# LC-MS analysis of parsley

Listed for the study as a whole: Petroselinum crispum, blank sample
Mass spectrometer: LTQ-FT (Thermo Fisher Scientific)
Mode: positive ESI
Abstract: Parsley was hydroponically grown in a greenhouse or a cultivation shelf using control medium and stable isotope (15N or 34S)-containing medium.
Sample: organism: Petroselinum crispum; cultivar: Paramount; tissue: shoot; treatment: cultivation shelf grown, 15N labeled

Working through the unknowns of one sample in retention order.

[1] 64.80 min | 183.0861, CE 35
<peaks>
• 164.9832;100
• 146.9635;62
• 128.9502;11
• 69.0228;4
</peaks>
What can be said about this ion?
Best ion formula, uncertain: C6H15O6+. A better scan would help confirm this. Much of the strong signal is not assigned to this ion.

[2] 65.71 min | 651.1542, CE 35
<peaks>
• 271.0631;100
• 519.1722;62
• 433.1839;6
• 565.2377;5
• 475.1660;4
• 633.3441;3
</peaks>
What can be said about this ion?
Ranked ion formulas (unconfirmed): C23H32N4O16P+ 0.19. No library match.

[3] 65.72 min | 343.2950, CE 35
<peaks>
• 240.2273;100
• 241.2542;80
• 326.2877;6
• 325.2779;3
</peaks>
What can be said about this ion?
Best ion formula, uncertain: C19H39N2O3+. Much of the strong signal is not assigned to this ion.

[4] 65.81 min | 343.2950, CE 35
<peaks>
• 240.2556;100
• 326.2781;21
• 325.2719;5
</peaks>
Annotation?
Best ion formula, uncertain: C19H39N2O3+.
Ranked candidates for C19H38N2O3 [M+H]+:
- Lauramidopropyl betaine, CCCCCCCCCCCC(=O)NCCC[N+](C)(C)CC(=O)[O-] 0.26
- none of these 0.74

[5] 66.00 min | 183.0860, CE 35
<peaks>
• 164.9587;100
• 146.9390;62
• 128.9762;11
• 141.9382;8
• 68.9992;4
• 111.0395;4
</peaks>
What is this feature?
Best ion formula, uncertain: C6H15O6+. A better scan would help confirm this. Much of the strong signal is not assigned to this ion.

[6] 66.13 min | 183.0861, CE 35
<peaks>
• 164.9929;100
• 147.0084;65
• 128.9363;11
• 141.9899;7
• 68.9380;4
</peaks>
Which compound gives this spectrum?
Best ion formula, uncertain: C6H15O6+. A better scan would help confirm this. Much of the strong signal is not assigned to this ion.

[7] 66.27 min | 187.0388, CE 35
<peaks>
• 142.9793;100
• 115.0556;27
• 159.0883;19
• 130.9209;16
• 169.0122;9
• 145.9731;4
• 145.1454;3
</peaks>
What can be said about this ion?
Reads as inorganic or metal-containing ion. A better scan would help confirm this.

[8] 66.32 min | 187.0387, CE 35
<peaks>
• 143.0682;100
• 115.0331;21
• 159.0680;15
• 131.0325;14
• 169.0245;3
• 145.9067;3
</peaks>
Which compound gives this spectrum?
Reads as inorganic or metal-containing ion. A better scan would help confirm this.

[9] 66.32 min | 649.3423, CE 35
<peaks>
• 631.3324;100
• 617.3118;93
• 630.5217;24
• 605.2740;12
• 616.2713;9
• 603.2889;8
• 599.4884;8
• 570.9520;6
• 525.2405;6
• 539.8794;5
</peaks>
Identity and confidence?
Best ion formula, uncertain: C31H53O14+.

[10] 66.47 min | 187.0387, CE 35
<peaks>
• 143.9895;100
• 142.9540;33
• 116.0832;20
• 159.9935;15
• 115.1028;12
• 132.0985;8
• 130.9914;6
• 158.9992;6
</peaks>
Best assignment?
Reads as inorganic or metal-containing ion. A better scan would help confirm this.

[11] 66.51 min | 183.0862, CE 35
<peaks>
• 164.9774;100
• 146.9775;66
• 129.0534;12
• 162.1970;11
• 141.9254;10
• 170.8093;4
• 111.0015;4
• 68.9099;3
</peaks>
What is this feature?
Best ion formula, uncertain: C6H15O6+. A better scan would help confirm this. Much of the strong signal is not assigned to this ion.

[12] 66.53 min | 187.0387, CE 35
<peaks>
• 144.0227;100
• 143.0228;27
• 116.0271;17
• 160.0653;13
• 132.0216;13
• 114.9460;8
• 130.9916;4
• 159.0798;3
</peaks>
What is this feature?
Reads as inorganic or metal-containing ion. A better scan would help confirm this.

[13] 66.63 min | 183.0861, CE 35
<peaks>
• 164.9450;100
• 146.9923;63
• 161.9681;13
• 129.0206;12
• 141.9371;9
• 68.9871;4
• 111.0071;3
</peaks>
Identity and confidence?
Best ion formula, uncertain: C6H15O6+. A better scan would help confirm this. Much of the strong signal is not assigned to this ion.

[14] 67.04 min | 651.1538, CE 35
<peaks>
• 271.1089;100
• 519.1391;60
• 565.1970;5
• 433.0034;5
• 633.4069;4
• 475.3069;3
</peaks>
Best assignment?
The ion is C29H31O17+. A better scan would help confirm this. Much of the strong signal is not assigned to this ion.

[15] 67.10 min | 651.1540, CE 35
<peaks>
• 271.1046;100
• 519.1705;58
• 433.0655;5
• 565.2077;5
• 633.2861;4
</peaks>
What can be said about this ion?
The ion is C29H31O17+. A better scan would help confirm this.

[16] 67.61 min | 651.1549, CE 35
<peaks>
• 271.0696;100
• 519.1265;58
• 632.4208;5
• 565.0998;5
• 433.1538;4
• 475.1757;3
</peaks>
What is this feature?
The ion is C29H31O17+. A better scan would help confirm this. Much of the strong signal is not assigned to this ion.

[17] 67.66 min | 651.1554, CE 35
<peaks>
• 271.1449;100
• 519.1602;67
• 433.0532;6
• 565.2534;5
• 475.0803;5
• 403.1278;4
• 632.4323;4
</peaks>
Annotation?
The ion is C29H31O17+. A better scan would help confirm this. Much of the strong signal is not assigned to this ion.

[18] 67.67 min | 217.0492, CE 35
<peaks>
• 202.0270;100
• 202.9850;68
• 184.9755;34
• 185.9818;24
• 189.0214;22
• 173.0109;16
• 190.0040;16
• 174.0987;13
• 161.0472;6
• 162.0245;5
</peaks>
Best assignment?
Best ion formula, uncertain: C12H9O4+. Much of the strong signal is not assigned to this ion.

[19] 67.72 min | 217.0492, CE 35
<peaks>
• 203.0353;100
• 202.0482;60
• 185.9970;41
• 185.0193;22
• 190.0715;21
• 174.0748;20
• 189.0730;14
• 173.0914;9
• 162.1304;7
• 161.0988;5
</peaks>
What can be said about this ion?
The ion is C12H9O4+. A better scan would help confirm this. Much of the strong signal is not assigned to this ion.

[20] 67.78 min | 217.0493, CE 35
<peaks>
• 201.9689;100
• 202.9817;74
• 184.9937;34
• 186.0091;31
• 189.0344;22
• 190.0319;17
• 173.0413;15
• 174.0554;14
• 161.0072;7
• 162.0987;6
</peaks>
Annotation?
The ion is C12H9O4+. A better scan would help confirm this. Much of the strong signal is not assigned to this ion.

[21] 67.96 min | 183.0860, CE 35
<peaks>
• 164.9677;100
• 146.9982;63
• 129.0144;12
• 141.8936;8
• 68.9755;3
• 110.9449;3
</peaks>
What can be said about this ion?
Best ion formula, uncertain: C6H15O6+. Much of the strong signal is not assigned to this ion.

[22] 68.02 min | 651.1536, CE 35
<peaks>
• 271.0658;100 "C8H15O10+"
• 519.1459;64
• 565.2159;7
• 433.1512;5 "C22H25O9+"
• 633.3784;4
• 475.1968;4
• 632.6540;3
</peaks>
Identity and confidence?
The ion is C29H31O17+. A better scan would help confirm this.

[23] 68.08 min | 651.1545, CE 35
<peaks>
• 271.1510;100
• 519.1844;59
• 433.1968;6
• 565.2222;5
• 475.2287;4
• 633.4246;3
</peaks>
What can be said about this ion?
The ion is C29H31O17+. A better scan would help confirm this. Much of the strong signal is not assigned to this ion.

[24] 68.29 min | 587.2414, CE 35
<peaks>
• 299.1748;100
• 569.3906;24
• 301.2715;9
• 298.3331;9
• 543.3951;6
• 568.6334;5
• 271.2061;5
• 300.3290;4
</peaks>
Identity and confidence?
Ranked ion formulas (unconfirmed): C22H43N4O10S2+ 0.28; C22H45N4O8P2S+ 0.17. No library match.

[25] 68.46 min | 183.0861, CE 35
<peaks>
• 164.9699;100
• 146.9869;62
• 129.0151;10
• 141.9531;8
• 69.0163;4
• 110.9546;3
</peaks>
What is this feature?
Best ion formula, uncertain: C6H15O6+. A better scan would help confirm this. Much of the strong signal is not assigned to this ion.

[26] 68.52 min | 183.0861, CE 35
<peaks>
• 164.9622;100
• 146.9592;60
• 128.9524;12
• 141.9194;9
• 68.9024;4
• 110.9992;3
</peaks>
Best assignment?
Best ion formula, uncertain: C6H15O6+. Much of the strong signal is not assigned to this ion.

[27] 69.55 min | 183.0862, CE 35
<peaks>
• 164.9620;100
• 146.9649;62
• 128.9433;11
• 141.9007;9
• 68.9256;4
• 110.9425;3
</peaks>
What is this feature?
Best ion formula, uncertain: C6H15O6+. Much of the strong signal is not assigned to this ion.

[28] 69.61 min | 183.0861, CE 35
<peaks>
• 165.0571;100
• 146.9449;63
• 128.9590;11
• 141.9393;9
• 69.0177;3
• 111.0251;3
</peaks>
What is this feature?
Best ion formula, uncertain: C6H15O6+. A better scan would help confirm this. Much of the strong signal is not assigned to this ion.

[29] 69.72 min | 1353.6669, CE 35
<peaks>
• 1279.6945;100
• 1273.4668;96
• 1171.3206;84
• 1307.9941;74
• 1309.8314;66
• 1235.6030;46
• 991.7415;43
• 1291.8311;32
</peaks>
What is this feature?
Best ion formula, uncertain: C64H105O30+. Much of the strong signal is not assigned to this ion.

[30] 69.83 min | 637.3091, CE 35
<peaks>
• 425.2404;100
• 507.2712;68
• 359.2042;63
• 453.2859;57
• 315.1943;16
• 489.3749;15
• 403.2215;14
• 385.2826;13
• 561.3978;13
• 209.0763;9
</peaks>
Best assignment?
Ranked ion formulas (unconfirmed): C33H46N2NaO9+ 0.16. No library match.
